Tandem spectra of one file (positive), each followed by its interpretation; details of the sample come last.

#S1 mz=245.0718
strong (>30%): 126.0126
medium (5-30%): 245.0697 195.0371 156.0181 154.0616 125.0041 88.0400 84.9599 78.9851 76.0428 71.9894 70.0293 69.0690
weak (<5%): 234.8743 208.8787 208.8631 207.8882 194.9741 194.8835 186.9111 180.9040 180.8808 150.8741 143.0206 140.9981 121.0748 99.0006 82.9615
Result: C8H13N4O3S+; most likely C8H12N4O3S as [M+H]+. No structure assigned. RT 195 s.

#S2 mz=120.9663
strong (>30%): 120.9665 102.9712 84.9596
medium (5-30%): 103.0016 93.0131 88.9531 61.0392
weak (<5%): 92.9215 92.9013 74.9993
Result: Reads as inorganic or metal-containing ion. RT 202 s.

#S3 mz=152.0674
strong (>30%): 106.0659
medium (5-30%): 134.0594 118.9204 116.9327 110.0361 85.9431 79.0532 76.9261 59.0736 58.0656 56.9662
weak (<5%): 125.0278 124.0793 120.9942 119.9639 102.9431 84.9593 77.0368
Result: Formula: undetermined. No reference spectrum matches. RT 209 s.

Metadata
Organism or sample type: Mus musculus
MS platform: 6545 Q-TOF LC/MS
Study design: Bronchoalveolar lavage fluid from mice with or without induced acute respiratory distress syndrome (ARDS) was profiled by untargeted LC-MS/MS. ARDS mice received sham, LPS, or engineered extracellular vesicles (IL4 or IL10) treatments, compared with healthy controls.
Run details: health: ARDS; extract: chloroform-methanol-water (1:3:1); latitude and longitude as deposited: 40.00 N, 83.02 W; material: bronchoalveolar lavage fluid; treatment: ARDS, sham treatment
Project: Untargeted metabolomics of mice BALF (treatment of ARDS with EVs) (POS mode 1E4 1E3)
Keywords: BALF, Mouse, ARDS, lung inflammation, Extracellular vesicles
